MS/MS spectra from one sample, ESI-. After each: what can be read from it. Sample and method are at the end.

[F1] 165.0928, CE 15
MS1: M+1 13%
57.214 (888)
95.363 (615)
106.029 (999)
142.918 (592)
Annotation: Best ion formula, uncertain: C10H13O2-. This scan alone may not settle the call. Some main peaks are unassigned, so the spectrum may be mixed. Retention time: 3.5 min.

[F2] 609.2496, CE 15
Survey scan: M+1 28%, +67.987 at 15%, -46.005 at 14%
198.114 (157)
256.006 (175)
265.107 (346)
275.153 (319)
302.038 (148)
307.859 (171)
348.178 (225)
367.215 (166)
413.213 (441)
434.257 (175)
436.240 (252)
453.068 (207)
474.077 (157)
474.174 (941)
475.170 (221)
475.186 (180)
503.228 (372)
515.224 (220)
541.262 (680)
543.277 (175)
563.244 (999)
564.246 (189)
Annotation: Best ion formula, uncertain: C28H42NaO13-. This ion alone may not settle the call. Confidence 0.64. Retention time: 5.9 min.
Annotated peaks: 367.215 C20H31O6-; 453.068 C17H18NaO13-; 475.186 C21H31O12-; 515.224 C26H36NaO9- (loss of C2H6O4); 563.244 C27H40NaO11- (loss of CH2O2)

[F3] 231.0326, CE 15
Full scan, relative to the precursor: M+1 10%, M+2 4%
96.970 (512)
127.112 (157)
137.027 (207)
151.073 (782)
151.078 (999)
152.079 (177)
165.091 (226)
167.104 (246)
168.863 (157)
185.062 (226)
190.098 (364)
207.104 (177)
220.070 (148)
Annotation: Best ion formula, uncertain: C9H11O5S-. This ion alone may not settle the call. Some main peaks are unassigned, so the spectrum may be mixed. Retention time: 6.3 min.

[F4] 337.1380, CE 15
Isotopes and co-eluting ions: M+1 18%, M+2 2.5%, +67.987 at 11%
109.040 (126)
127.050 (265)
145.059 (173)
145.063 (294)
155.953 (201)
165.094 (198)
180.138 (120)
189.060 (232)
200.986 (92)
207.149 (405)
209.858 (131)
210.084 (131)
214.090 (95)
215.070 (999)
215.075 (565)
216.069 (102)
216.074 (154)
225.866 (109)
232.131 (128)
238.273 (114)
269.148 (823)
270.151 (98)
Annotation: Ion C14H22N2NaO6-, likely [M-H+HCOONa]- of C13H22N2O4; structure open. This ion alone may not settle the call. Confidence 0.90. Retention time: 4.5 min.
Annotated peaks: 109.040 C5H5N2O-; 127.050 C3H8N2NaO2-; 145.059 C3H10N2NaO3-; 216.069 C12H10NO3-; 232.131 C12H19NNaO2-

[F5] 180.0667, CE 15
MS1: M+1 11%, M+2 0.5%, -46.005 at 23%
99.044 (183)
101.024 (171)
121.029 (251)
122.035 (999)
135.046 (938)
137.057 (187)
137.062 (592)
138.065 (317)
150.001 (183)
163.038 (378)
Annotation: Best ion formula, uncertain: C9H10NO3-. Confidence 0.87. Retention time: 2.6 min.
Annotated peaks: 99.044 C5H7O2- (loss of C4H3NO); 101.024 C4H5O3- (loss of C5H5N); 121.029 C7H5O2- (loss of C2H5NO); 135.046 C8H7O2- (loss of CH3NO); 137.062 C8H9O2- (loss of HNCO)

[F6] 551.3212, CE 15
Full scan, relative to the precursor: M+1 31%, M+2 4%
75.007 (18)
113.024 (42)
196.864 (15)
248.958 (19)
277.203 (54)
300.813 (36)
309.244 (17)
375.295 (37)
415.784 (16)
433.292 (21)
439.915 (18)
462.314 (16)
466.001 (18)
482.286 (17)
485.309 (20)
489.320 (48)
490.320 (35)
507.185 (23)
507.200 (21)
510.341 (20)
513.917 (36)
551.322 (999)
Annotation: Best ion formula, uncertain: C30H47O9-. Retention time: 7.8 min.

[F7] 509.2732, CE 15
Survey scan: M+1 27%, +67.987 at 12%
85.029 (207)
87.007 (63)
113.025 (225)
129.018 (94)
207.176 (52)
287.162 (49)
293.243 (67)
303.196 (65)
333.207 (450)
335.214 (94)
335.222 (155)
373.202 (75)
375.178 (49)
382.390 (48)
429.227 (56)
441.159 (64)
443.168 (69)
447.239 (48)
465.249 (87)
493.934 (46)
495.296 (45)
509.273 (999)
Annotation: Best ion formula, uncertain: C27H41O9-. This scan alone may not settle the call. Confidence 0.87. Retention time: 6.3 min.
Annotated peaks: 85.029 C4H5O2-; 113.025 C5H5O3-; 207.176 C14H23O-; 303.196 C19H27O3-; 333.207 C20H29O4-; 335.222 C20H31O4-; 373.202 C22H29O5-; 429.227 C25H33O6- (loss of C2H8O3); 447.239 C25H35O7- (loss of C2H6O2); 465.249 C25H37O8- (loss of C2H4O); 509.273 precursor
Chance of each structure for C27H42O9 [M-H]-: 16% CC12CCC(O)CC1CCC1C2CCC2(C)C(C(=O)COC3OC(C(=O)O)C(O)C(O)C3O)CCC12; 84% other

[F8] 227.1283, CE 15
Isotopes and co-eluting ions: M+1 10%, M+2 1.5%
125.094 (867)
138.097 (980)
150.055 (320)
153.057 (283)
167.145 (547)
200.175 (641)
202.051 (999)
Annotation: Ion formula C12H19O4-; adduct and structure open. This scan alone may not settle the call. Some main peaks are unassigned, so the spectrum may be mixed. Retention time: 6.9 min.

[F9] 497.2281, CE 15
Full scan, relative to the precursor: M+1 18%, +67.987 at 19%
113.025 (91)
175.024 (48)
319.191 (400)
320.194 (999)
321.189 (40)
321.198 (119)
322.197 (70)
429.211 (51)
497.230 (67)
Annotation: Best ion formula, uncertain: C25H35O10-. What was isolated is the M+2 isotope of that ion. Retention time: 4.5 min.

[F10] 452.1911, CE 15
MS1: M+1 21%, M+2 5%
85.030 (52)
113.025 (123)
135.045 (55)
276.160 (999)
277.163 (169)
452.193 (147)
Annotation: Ion C22H30NO9-, likely [M-H]- of C22H31NO9; structure open. Confidence 0.87. Retention time: 6.0 min.
Annotated peaks: 85.030 C4H5O2-; 113.025 C5H5O3-; 135.045 C8H7O2-; 276.160 C16H22NO3-; 452.193 precursor
Chance of each structure for C22H31NO9 [M-H]-: 7% O=C(O)C1OC(Oc2cc(CCCCC(=O)N3CCCCC3)ccc2O)C(O)C(O)C1O (in silico); 7% O=C(O)C1OC(Oc2ccc(CCCCC(=O)N3CCCCC3)cc2O)C(O)C(O)C1O (in silico); 86% other

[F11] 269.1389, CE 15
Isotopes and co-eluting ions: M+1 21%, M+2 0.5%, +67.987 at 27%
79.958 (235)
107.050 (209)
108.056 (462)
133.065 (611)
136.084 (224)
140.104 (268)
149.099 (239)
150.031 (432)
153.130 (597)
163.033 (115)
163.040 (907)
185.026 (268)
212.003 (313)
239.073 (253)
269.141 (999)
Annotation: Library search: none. Tentative formulas, best first: C14H21O5- (33% of fragment height). Retention time: 4.8 min.

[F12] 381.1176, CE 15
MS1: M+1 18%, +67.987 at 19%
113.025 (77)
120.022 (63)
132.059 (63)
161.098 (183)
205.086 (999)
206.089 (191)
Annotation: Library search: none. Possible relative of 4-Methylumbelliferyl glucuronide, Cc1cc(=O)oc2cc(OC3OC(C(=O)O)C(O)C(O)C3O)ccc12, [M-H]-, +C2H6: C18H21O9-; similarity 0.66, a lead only. No formula scored well. Mass differences fit C6H8O6 to 205.086. Retention time: 5.4 min.

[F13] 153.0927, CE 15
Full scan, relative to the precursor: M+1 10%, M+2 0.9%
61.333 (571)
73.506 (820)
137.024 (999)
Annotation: Ion formula C9H13O2-; adduct and structure open. May be an in-source fragment. Some main peaks are unassigned, so the spectrum may be mixed. Retention time: 3.7 min.

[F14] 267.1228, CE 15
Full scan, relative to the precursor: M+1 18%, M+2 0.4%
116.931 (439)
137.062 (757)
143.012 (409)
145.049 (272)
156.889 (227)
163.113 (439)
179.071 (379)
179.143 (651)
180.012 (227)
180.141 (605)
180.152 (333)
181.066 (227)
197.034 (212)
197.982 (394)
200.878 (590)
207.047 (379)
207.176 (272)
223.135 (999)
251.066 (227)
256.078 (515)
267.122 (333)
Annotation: Ion C14H19O5-, likely [M-H]- of C14H20O5; structure open. Some main peaks are unassigned, so the spectrum may be mixed. Retention time: 7.1 min.

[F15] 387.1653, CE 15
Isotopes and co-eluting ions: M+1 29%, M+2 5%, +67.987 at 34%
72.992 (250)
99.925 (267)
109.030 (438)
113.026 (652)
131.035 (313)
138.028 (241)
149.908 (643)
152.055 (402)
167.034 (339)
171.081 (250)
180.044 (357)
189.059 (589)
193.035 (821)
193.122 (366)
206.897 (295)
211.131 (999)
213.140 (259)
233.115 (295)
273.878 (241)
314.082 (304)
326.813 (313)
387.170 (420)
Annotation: Best ion formula, uncertain: C18H27O9-. This scan alone may not settle the call. Some main peaks are unassigned, so the spectrum may be mixed. Retention time: 5.1 min.

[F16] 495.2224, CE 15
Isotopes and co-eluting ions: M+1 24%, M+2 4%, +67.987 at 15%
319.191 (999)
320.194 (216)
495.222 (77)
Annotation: Ion C25H35O10-, likely [M-H]- of C25H36O10; structure open. Confidence 0.88. Retention time: 4.5 min.
Annotated peaks: 319.191 C19H27O4-; 495.222 precursor

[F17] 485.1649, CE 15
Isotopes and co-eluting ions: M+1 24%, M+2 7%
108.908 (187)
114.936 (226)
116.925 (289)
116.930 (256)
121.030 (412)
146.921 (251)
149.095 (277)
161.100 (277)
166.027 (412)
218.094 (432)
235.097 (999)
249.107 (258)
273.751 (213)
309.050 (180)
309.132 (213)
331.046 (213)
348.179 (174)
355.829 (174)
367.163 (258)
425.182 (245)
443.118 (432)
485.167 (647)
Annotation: Best ion formula, uncertain: C22H29O12-. This scan alone may not settle the call. Retention time: 4.7 min.

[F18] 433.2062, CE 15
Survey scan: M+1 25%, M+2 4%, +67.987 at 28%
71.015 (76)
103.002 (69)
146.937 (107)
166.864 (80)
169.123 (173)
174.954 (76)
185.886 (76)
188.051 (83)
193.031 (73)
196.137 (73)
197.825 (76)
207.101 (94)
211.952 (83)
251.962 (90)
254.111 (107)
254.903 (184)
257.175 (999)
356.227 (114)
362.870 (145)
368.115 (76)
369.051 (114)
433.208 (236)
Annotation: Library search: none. No formula scored well. Mass differences fit C6H8O6 to 257.175. Retention time: 5.1 min.

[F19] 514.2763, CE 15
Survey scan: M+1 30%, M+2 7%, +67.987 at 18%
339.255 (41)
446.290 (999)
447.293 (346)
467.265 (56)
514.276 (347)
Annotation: Ion C27H41NNaO7-, likely [M-H+HCOONa]- of C26H41NO5; structure open. Class: Steroids and steroid derivatives. This ion alone may not settle the call. Confidence 0.86. Retention time: 7.3 min.
Annotated peaks: 339.255 C20H35O4-; 514.276 precursor

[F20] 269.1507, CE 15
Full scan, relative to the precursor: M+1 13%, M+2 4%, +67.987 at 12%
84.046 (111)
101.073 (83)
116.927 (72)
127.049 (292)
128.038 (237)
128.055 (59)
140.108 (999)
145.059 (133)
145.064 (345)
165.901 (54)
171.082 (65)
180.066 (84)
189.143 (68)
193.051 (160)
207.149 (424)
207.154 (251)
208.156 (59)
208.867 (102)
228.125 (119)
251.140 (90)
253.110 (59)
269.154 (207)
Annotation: Best ion formula, uncertain: C13H21N2O4-. Class: Carboxylic acids and derivatives. Confidence 0.58. Retention time: 3.6 min.
Annotated peaks: 84.046 C4H6NO-; 101.073 C4H9N2O-; 140.108 C8H14NO-; 171.082 C12H11O- (loss of CH10N2O3); 180.066 C9H10NO3- (loss of C4H11NO); 207.149 C12H19N2O- (loss of CH2O3); 228.125 C11H18NO4- (loss of C2H3N); 251.140 C13H19N2O3- (loss of H2O); 269.154 precursor

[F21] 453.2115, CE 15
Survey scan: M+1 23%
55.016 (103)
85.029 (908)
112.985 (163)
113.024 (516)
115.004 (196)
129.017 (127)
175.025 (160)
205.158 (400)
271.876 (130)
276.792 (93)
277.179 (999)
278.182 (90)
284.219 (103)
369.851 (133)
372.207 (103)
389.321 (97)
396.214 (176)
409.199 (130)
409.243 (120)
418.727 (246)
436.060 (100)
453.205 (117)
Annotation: Best ion formula, uncertain: C23H33O9-. Confidence 0.60. Retention time: 7.5 min.
Annotated peaks: 85.029 C4H5O2-; 113.024 C5H5O3-; 115.004 C4H3O4-; 175.025 C6H7O6-; 277.179 C17H25O3-

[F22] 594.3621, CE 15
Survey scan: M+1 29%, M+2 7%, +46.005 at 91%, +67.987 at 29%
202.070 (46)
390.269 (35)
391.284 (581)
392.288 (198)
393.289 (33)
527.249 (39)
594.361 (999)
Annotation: Tentatively CC(=O)NC1C(OC2CCC3(C)C(C2)CC(O)C2C3CCC3(C)C(C(C)CCC(=O)O)CCC23)OC(CO)C(O)C1O or a related isomer (C32H53NO9, [M-H]-). Confidence 0.52. Retention time: 6.8 min.
Annotated peaks: 390.269 C23H36NO4-; 391.284 C24H39O4-; 594.361 precursor
Chance of each structure for C32H53NO9 [M-H]-: 16% CC(=O)NC1C(OC2CCC3(C)C(CCC4C3CC(O)C3(C)C(C(C)CCC(=O)O)CCC43)C2)OC(CO)C(O)C1O; 12% CC(=O)NC1C(OC2CC3C4CCC(C(C)CCC(=O)O)C4(C)CCC3C3(C)CCC(O)CC23)OC(CO)C(O)C1O; 9% CC(=O)NC1C(OC2CCC3(C)C(C2)CC(O)C2C3CCC3(C)C(C(C)CCC(=O)O)CCC23)OC(CO)C(O)C1O; 9% CC(=O)NC1C(OC2CC3CC(O)CCC3(C)C3CCC4(C)C(C(C)CCC(=O)O)CCC4C23)OC(CO)C(O)C1O; 54% other

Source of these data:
Acquired on: Waters SYNAPT G2-S
